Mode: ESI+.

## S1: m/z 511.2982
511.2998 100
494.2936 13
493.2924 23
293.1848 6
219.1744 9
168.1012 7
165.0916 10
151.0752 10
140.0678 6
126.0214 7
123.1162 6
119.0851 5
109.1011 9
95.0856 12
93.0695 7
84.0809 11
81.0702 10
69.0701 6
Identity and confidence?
Small ions: 165.0916 C10H13O2+, 123.1162 C9H15+, 109.1011 C8H13+, 95.0856 C7H11+, 93.0695 C7H9+, 84.0809 C5H10N+, 81.0702 C6H9+, 69.0701 C5H9+. Often a marker: 84.0809 (lysine or pipecolate immonium); isomers are possible. Eluted at 5.1 min.

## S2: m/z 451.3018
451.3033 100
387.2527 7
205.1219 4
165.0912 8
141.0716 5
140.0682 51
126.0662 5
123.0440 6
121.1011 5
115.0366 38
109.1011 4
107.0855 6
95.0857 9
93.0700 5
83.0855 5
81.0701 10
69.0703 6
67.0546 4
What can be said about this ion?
Peaks explained: 115.0366 C3H8NaO3+, 95.0857 C7H11+, 81.0701 C6H9+. Ion C24H44NaO6+, likely [M+Na]+ of C24H44O6; structure open. Eluted at 5.1 min.

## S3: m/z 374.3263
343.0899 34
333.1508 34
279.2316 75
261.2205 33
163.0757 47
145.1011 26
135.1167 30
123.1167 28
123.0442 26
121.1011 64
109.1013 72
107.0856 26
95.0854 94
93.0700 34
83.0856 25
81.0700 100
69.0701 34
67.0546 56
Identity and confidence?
Peaks explained: 279.2316 C18H31O2+, 121.1011 C9H13+, 109.1013 C8H13+, 95.0854 C7H11+, 81.0700 C6H9+, 67.0546 C5H7+. Ion C21H44NO4+, likely [M+NH4]+ of C21H40O4; structure open. Eluted at 5.2 min.

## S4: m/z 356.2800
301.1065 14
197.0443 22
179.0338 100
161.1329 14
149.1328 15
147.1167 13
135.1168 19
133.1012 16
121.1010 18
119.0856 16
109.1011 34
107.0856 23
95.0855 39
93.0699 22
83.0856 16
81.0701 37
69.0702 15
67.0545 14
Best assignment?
Peaks explained: 95.0855 C7H11+, 81.0701 C6H9+. Ion formula probably C20H38NO4+. Eluted at 5.0 min.

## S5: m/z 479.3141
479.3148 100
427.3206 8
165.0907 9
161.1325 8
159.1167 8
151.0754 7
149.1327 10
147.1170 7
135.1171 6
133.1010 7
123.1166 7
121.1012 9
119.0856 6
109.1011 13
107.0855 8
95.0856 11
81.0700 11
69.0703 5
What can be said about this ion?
Small ions: 161.1325 C12H17+, 159.1167 C12H15+, 149.1327 C11H17+, 121.1012 C9H13+, 109.1011 C8H13+, 107.0855 C8H11+, 95.0856 C7H11+, 81.0700 C6H9+. Eluted at 5.1 min.

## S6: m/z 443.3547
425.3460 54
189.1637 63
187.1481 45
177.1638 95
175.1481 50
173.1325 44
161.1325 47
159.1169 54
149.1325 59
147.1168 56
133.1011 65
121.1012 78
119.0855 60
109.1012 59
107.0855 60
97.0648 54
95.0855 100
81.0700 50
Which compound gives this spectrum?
Mass differences fit H2O to 425.3460. Fragments: 189.1637 C14H21+, 177.1638 C13H21+, 133.1011 C10H13+, 121.1012 C9H13+, 119.0855 C9H11+, 95.0855 C7H11+. Ion C29H47O3+, likely [M+H]+ of C29H46O3; structure open. Eluted at 4.9 min.

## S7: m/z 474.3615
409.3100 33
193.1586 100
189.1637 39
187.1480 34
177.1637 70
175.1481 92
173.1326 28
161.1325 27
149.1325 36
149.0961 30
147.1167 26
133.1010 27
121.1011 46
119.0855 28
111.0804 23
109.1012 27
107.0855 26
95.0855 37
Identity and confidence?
Small ions: 173.1326 C13H17+, 161.1325 C12H17+, 149.1325 C11H17+, 149.0961 C10H13O+, 121.1011 C9H13+, 119.0855 C9H11+, 109.1012 C8H13+, 95.0855 C7H11+. Ranked ion formulas (unconfirmed): C26H52NO4S+, score 0.48. Eluted at 5.1 min.

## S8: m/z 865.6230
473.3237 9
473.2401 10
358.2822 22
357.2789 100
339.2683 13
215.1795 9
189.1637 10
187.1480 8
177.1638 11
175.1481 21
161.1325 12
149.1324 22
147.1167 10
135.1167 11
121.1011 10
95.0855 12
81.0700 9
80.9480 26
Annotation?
Ion formula probably C50H86N2NaO8+. Another ion of the same compound would help confirm this. Eluted at 5.0 min.

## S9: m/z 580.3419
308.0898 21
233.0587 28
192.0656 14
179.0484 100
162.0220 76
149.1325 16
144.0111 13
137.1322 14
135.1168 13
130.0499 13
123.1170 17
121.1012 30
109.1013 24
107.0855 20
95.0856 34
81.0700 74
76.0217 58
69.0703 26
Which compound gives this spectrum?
Fragment formulas: 162.0220 C5H8NO3S+, 95.0856 C7H11+, 81.0700 C6H9+, 76.0217 C2H6NS+. Ion C30H50N3O6S+, likely [M+H]+ of C30H49N3O6S; structure open. Eluted at 5.1 min.
Chance of each structure for C30H49N3O6S [M+H]+: CC(C)=CCCC(C)=CCCC(C)=CCCC(C)=CCSCC(NC(=O)CCC(N)C(=O)O)C(=O)NCC(=O)O 47%; CC(C)=CCCC(C)=CCCC(C)=CCCC(C)=CCNC(CCC(=O)NC(CS)C(=O)NCC(=O)O)C(=O)O 14%; other 39%

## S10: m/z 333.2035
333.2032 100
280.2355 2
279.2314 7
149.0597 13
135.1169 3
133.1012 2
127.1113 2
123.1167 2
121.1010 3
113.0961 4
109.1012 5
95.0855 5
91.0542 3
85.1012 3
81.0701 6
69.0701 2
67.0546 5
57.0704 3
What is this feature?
Main product ions: 149.0597 C9H9O2+, 81.0701 C6H9+. Ion formula probably C18H30NaO4+. Eluted at 5.0 min.

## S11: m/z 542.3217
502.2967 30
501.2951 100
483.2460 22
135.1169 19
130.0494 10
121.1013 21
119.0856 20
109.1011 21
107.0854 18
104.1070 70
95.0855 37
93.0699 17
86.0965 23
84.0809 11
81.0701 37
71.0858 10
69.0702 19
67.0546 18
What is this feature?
Fragments: 483.2460 C23H41NaO7P+, 121.1013 C9H13+, 104.1070 C5H14NO+, 95.0855 C7H11+, 86.0965 C5H12N+, 81.0701 C6H9+. Ion formula probably C26H50NNaO7P+. Class: Glycerophospholipids. Eluted at 5.1 min.

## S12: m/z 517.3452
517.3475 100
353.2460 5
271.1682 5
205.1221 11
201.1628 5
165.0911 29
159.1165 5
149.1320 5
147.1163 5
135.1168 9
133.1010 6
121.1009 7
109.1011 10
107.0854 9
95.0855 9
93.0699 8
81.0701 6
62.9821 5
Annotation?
Small ions: 135.1168 C10H15+, 133.1010 C10H13+, 121.1009 C9H13+, 109.1011 C8H13+, 107.0854 C8H11+, 95.0855 C7H11+, 93.0699 C7H9+, 81.0701 C6H9+. Eluted at 5.0 min.

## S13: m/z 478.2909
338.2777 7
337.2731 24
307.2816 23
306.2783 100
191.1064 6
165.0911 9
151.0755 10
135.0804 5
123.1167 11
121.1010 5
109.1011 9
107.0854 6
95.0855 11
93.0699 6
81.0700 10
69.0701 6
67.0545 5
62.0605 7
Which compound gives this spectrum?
Mass differences fit C2H8NO4P to 337.2731. Fragments: 337.2731 C21H37O3+, 306.2783 C20H36NO+, 151.0755 C9H11O2+, 123.1167 C9H15+, 95.0855 C7H11+, 81.0700 C6H9+. Tentatively GP-NAE 18:2, CCCCCC=CCC=CCCCCCCCC(=O)NCCOP(=O)(O)OCC(O)CO or a related isomer (C23H44NO7P, [M+H]+). Eluted at 5.0 min.
Chance of each structure for C23H44NO7P [M+H]+: GP-NAE 18:2, CCCCCC=CCC=CCCCCCCCC(=O)NCCOP(=O)(O)OCC(O)CO 54%; other 46%

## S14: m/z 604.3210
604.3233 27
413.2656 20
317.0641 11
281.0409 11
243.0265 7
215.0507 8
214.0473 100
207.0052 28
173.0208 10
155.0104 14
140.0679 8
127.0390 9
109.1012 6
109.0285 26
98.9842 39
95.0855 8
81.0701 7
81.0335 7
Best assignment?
Ion formula probably C34H47NNaO7+. This scan alone may not settle the call. Eluted at 5.0 min.
Chance of each structure for C34H47NO7 [M+Na]+: CC(CCC(=O)O)C1CCC2C3C(O)CC4CC(OC(=O)CC5C(=O)Nc6ccccc65)CCC4(C)C3CC(O)C12C (in silico) 12%; other 88%

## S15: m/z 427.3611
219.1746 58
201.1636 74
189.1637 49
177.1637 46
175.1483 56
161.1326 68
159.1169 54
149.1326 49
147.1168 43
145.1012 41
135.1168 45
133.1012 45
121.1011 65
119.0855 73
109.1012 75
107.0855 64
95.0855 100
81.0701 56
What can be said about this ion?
Small ions: 161.1326 C12H17+, 159.1169 C12H15+, 121.1011 C9H13+, 119.0855 C9H11+, 109.1012 C8H13+, 107.0855 C8H11+, 95.0855 C7H11+, 81.0701 C6H9+. Ranked ion formulas (unconfirmed): C26H51O2S+, score 0.26. Eluted at 5.1 min.

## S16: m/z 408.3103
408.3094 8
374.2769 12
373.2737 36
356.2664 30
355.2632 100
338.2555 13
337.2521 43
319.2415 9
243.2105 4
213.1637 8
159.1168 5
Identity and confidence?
Mass differences fit H2O + NH3 to 373.2737. Fragments: 373.2737 C24H37O3+, 355.2632 C24H35O2+, 337.2521 C24H33O+. Tentatively 7alpha-hydroxy-3-oxo-5beta-cholan-24-oate, CC(CCC(=O)O)C1CCC2C3C(O)CC4CC(=O)CCC4(C)C3CCC12C or a related isomer (C24H38O4, [M+NH4]+). Eluted at 5.0 min.
Chance of each structure for C24H38O4 [M+NH4]+: Apocholic acid, CC(CCC(=O)O)C1CCC2=C3CCC4CC(O)CCC4(C)C3CC(O)C21C 30%; 7alpha-hydroxy-3-oxo-5beta-cholan-24-oate, CC(CCC(=O)O)C1CCC2C3C(O)CC4CC(=O)CCC4(C)C3CCC12C 12%; other 58%

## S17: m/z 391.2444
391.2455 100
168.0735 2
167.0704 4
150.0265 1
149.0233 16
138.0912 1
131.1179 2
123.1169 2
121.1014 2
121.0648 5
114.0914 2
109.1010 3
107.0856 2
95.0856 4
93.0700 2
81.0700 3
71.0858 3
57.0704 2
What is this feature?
Fragments: 149.0233 C8H5O3+, 121.0648 C8H9O+. Ion C21H36NaO5+, likely [M+Na]+ of C21H36O5; structure open. Eluted at 5.1 min.

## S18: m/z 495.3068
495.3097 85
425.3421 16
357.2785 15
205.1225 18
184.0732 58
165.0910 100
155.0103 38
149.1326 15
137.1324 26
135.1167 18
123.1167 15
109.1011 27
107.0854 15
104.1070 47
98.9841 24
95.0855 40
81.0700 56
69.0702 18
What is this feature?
Small ions: 149.1326 C11H17+, 137.1324 C10H17+, 135.1167 C10H15+, 109.1011 C8H13+, 104.1070 C5H14NO+, 95.0855 C7H11+, 81.0700 C6H9+, 69.0702 C5H9+. Often a marker: 104.1070 (choline); isomers are possible. Eluted at 5.0 min.

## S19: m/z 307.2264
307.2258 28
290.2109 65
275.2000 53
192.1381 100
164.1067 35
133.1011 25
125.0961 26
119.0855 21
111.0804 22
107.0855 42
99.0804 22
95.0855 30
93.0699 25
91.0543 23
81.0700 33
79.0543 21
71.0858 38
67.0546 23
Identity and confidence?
Mass differences fit CH4O to 275.2000. The ion is C19H31O3+. Eluted at 5.1 min.

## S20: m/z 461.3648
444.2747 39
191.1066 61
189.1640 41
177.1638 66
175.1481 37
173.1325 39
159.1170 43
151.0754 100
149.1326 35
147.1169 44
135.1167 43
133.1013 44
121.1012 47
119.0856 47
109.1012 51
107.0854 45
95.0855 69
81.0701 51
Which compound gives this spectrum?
Peaks explained: 191.1066 C12H15O2+, 177.1638 C13H21+, 151.0754 C9H11O2+, 95.0855 C7H11+. Ion C29H49O4+, likely [M+H]+ of C29H48O4; structure open. Eluted at 5.1 min.

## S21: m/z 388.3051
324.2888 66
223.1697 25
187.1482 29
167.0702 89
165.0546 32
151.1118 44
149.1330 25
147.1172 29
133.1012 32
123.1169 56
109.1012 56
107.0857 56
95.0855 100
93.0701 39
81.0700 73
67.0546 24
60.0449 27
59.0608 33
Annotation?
Mass differences fit CH2O2 + H2O to 324.2888. Ion formula probably C21H42NO5+. Another ion of the same compound would help confirm this. Eluted at 5.1 min.

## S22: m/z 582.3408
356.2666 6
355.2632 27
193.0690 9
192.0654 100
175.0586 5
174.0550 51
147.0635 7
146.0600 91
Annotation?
Ion C34H48NO7+, likely [M+H]+ of C34H47NO7; structure open. This scan alone may not settle the call. Eluted at 5.0 min.
Chance of each structure for C34H47NO7 [M+H]+: CC(CCC(=O)O)C1CCC2C3C(O)CC4CC(OC(=O)CC5C(=O)Nc6ccccc65)CCC4(C)C3CC(O)C12C (in silico) 13%; other 87%

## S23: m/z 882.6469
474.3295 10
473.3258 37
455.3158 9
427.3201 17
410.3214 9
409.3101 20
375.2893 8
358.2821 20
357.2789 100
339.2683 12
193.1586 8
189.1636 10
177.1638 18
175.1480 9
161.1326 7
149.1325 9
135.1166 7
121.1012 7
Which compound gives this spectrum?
Fragment formulas: 473.3258 C29H45O5+, 427.3201 C28H43O3+, 409.3101 C28H41O2+, 357.2789 C24H37O2+, 339.2683 C24H35O+, 177.1638 C13H21+. Ion formula probably C53H88NO9+. Eluted at 5.0 min.

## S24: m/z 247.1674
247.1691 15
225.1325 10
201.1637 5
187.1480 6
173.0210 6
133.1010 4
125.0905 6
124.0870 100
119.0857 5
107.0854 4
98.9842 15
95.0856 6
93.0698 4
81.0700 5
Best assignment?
Ion formula probably C12H19N6+. This scan alone may not settle the call. Eluted at 4.9 min.

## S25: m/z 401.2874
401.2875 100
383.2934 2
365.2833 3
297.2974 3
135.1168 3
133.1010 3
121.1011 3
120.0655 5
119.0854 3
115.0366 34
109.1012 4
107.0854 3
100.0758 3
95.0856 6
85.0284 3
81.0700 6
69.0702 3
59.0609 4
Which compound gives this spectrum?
Ion formula probably C20H42NaO6+. This scan alone may not settle the call. Eluted at 5.1 min.

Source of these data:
Source: Mus musculus
Mass spectrometer: Q Exactive
Preparation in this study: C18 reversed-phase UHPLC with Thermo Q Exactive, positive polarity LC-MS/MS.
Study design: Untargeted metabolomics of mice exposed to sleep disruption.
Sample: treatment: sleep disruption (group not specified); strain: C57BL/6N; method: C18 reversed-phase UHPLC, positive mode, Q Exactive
Study: ONR MouseStudy
